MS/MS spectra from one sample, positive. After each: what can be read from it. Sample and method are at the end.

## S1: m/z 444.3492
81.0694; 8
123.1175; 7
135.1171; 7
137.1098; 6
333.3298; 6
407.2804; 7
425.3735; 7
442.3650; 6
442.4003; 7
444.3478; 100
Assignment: Tentative composition C28H46NO3+. This scan alone may not settle the call. It comes off at 6.0 min.

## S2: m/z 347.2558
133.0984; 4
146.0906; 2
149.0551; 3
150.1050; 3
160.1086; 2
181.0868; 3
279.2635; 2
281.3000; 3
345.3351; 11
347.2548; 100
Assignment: Tentative composition C22H35O3+. This scan alone may not settle the call. It comes off at 6.0 min.

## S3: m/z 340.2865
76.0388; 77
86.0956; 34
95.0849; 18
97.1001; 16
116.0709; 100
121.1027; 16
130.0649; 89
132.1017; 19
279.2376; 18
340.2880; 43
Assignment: Tentative composition C20H38NO3+. It comes off at 6.0 min.
Annotated peaks: m/z 76.0388 C2H6NO2+ | m/z 86.0956 C5H12N+ | m/z 95.0849 C7H11+ | m/z 97.1001 C7H13+ | m/z 116.0709 C5H10NO2+ | m/z 130.0649 C9H8N+ | m/z 132.1017 C6H14NO2+

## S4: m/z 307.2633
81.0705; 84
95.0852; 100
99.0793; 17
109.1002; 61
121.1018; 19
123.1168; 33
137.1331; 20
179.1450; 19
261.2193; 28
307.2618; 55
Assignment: Tentatively the lipid FA 18:3 ethyl ester (C20H34O2, [M+H]+). It comes off at 6.0 min.
Annotated peaks: m/z 81.0705 C6H9+ | m/z 95.0852 C7H11+ | m/z 99.0793 C6H11O+ | m/z 109.1002 C8H13+ | m/z 121.1018 C9H13+ | m/z 123.1168 C9H15+ | m/z 137.1331 C10H17+ | m/z 261.2193 C18H29O+ (C2H6O lost) | m/z 307.2618 precursor

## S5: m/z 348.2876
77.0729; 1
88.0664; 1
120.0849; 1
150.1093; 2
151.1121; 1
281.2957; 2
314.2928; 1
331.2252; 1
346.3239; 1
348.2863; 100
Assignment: Tentative composition C22H38NO2+. This scan alone may not settle the call. It comes off at 6.0 min.

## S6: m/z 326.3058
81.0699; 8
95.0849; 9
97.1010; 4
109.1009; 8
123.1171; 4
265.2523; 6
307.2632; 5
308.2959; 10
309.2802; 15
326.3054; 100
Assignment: Tentatively the lipid NAE 18:1 (C20H39NO2, [M+H]+). It comes off at 6.0 min.
Annotated peaks: m/z 81.0699 C6H9+ | m/z 95.0849 C7H11+ | m/z 97.1010 C7H13+ | m/z 109.1009 C8H13+ | m/z 123.1171 C9H15+ | m/z 265.2523 C18H33O+ (C2H7NO lost) | m/z 308.2959 C20H38NO+ (H2O lost) | m/z 309.2802 C20H37O2+ (NH3 lost) | m/z 326.3054 precursor

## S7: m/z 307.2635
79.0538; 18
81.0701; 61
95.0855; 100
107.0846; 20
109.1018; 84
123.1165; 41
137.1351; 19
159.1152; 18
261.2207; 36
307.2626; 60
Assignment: C20H35O2+; most likely C20H34O2 as [M+H]+. No structure assigned. It comes off at 6.0 min.
Annotated peaks: m/z 79.0538 C6H7+ | m/z 81.0701 C6H9+ | m/z 95.0855 C7H11+ | m/z 107.0846 C8H11+ | m/z 109.1018 C8H13+ | m/z 123.1165 C9H15+ | m/z 261.2207 C18H29O+ (C2H6O lost) | m/z 307.2626 precursor

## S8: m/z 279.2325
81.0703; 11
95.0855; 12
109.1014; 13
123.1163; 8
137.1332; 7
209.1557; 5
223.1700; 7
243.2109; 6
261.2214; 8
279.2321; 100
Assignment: Likely the lipid FA 18:3 (C18H30O2, [M+H]+). It comes off at 6.0 min.
Annotated peaks: m/z 81.0703 C6H9+ | m/z 95.0855 C7H11+ | m/z 109.1014 C8H13+ | m/z 123.1163 C9H15+ | m/z 137.1332 C10H17+ | m/z 223.1700 C14H23O2+ (C4H8 lost) | m/z 243.2109 C18H27+ (2 H2O lost) | m/z 261.2214 C18H29O+ (H2O lost) | m/z 279.2321 precursor

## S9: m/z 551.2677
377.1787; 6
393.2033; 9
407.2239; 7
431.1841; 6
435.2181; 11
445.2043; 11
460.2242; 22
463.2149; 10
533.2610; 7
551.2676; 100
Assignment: No confident formula. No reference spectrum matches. It comes off at 6.0 min.

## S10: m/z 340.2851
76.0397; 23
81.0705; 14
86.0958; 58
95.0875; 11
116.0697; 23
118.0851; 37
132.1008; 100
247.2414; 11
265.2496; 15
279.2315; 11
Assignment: Tentatively the lipid FA 15:1 amide of valine (C20H37NO3, [M+H]+). It comes off at 6.0 min.
Annotated peaks: m/z 76.0397 C2H6NO2+ | m/z 81.0705 C6H9+ | m/z 86.0958 C5H12N+ | m/z 116.0697 C5H10NO2+ | m/z 118.0851 C5H12NO2+ | m/z 132.1008 C6H14NO2+ | m/z 247.2414 C18H31+ (C2H7NO3 lost) | m/z 279.2315 C18H31O2+ (C2H7NO lost)

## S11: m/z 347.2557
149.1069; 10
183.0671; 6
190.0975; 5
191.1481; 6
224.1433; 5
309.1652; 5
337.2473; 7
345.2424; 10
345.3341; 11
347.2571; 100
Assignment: Tentative composition C22H35O3+. This scan alone may not settle the call. It comes off at 6.0 min.

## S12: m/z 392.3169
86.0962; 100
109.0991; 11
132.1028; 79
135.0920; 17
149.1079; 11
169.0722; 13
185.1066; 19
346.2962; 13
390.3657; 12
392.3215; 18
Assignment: Tentatively the lipid FA 18:3 amide of leucine (C24H41NO3, [M+H]+). It comes off at 6.1 min.

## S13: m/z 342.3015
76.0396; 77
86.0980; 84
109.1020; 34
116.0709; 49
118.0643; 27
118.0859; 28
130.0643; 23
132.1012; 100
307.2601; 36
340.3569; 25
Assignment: [M+H]+ of C20H39NO3; a weak lead is Leu-C14:0, CCCCCCCCCCCCCC(=O)NC(CC(C)C)C(=O)O or something close to it. It comes off at 6.1 min.

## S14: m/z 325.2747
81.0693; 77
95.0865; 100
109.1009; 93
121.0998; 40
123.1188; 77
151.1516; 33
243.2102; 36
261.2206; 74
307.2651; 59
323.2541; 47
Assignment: Composition C20H37O3+; not identified further. This scan alone may not settle the call. It comes off at 6.1 min.

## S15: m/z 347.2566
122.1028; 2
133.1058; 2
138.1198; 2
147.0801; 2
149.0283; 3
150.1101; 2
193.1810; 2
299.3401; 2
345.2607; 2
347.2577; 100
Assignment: Tentative composition C22H35O3+. This scan alone may not settle the call. It comes off at 6.1 min.

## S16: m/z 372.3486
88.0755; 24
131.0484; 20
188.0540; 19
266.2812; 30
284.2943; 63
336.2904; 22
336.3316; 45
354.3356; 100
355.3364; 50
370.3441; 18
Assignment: Tentatively the lipid Cer 22:0;O2 (C22H45NO3, [M+H]+). Some main peaks are unassigned, so the spectrum may be mixed. It comes off at 6.2 min.

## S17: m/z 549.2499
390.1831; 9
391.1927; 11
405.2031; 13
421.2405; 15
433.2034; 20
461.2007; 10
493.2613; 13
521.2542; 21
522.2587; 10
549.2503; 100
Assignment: Mass differences fit CO to 521.2542. No confident formula. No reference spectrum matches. It comes off at 6.2 min.

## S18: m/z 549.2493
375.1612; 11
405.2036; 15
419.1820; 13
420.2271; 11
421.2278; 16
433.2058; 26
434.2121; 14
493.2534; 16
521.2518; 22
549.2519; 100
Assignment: Mass differences fit CO to 521.2518. No confident formula. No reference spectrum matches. It comes off at 6.2 min.

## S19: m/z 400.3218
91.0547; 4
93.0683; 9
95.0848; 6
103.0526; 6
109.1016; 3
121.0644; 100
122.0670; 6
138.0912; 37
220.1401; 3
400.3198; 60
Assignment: C26H42NO2+; most likely C26H41NO2 as [M+H]+. No structure assigned. It comes off at 6.2 min.
Annotated peaks: m/z 91.0547 C7H7+ | m/z 95.0848 C7H11+ | m/z 121.0644 C8H9O+ | m/z 138.0912 C8H12NO+ | m/z 400.3198 precursor

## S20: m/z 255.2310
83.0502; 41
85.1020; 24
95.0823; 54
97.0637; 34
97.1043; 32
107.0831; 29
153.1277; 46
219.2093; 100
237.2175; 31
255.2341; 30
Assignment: Composition C16H31O2+; not identified further. It comes off at 6.2 min.

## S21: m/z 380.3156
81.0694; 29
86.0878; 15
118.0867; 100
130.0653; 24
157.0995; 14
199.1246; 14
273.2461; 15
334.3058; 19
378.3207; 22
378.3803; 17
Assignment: Composition C23H42NO3+; not identified further. It comes off at 6.2 min.

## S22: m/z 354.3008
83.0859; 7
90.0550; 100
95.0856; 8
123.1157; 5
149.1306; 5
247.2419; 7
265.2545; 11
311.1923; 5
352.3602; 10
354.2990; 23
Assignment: Tentatively the lipid FA 18:1 amide of alanine (C21H39NO3, [M+H]+). It comes off at 6.2 min.
Annotated peaks: m/z 83.0859 C6H11+ | m/z 90.0550 C3H8NO2+ | m/z 95.0856 C7H11+ | m/z 123.1157 C9H15+ | m/z 247.2419 C18H31+ | m/z 354.2990 precursor

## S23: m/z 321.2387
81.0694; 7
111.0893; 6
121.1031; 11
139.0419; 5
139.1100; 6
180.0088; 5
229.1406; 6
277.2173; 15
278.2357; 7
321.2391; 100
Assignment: Tentative composition C18H34NaO3+. This scan alone may not settle the call. It comes off at 6.3 min.

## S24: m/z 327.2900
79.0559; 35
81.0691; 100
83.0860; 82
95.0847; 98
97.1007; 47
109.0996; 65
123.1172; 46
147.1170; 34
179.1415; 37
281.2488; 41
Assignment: C20H39O3+; most likely C20H38O3 as [M+H]+. No structure assigned. It comes off at 6.3 min.
Annotated peaks: m/z 81.0691 C6H9+ | m/z 83.0860 C6H11+ | m/z 95.0847 C7H11+ | m/z 97.1007 C7H13+ | m/z 123.1172 C9H15+ | m/z 147.1170 C11H15+ | m/z 179.1415 C12H19O+ | m/z 281.2488 C18H33O2+ (C2H6O lost)
Structure candidates for C20H38O3 [M+H]+, most likely first: 0.14 ethyl 8-(3-octyloxiran-2-yl)octanoate, CCCCCCCCC1OC1CCCCCCCC(=O)OCC | 0.86 not listed

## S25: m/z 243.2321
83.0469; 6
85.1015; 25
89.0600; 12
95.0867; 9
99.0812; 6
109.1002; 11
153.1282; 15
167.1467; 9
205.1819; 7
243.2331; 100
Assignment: C15H31O2+; most likely C15H30O2 as [M+H]+. No structure assigned. It comes off at 6.3 min.

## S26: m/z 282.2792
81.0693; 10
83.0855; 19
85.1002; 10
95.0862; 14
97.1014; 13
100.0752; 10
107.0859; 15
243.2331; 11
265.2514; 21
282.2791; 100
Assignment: C18H36NO+; most likely C18H35NO as [M+H]+. No structure assigned. It comes off at 6.3 min.
Annotated peaks: m/z 81.0693 C6H9+ | m/z 83.0855 C6H11+ | m/z 85.1002 C6H13+ | m/z 95.0862 C7H11+ | m/z 97.1014 C7H13+ | m/z 100.0752 C5H10NO+ | m/z 107.0859 C8H11+ | m/z 265.2514 C18H33O+ (NH3 lost) | m/z 282.2791 precursor

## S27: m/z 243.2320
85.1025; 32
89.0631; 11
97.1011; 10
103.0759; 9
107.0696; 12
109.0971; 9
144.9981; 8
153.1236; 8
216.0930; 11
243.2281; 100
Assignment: By mass alone: 103.0759 C5H11O2+, 97.1011 C7H13+. No confident formula. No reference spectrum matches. It comes off at 6.3 min.

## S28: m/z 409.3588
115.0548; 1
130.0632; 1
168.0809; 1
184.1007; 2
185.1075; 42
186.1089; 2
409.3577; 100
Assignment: Tentative formulas, best first: C28H45N2+ (score 0.28, explains 42%). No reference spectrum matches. It comes off at 6.3 min.

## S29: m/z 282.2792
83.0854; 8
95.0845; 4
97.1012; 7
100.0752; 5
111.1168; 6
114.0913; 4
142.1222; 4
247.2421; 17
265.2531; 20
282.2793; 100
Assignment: Tentatively the lipid FA 18:1 amide (C18H35NO, [M+H]+). It comes off at 6.4 min.
Annotated peaks: m/z 83.0854 C6H11+ | m/z 95.0845 C7H11+ | m/z 97.1012 C7H13+ | m/z 100.0752 C5H10NO+ | m/z 111.1168 C8H15+ | m/z 114.0913 C6H12NO+ | m/z 142.1222 C8H16NO+ | m/z 247.2421 C18H31+ (H2O + NH3 lost) | m/z 265.2531 C18H33O+ (NH3 lost) | m/z 282.2793 precursor

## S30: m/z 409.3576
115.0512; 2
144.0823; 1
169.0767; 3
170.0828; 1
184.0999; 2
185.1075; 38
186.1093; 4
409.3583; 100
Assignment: Tentative formulas, best first: C28H45N2+ (score 0.46, explains 45%). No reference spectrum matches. It comes off at 6.4 min.

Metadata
Sample origin: Homo sapiens
Acquired on: maXis
Sample: extract: methanol-water (1:1); clinical group: healthy; material: feces; method: reverse phase C18, ESI positive, maXis II
Study: twin study
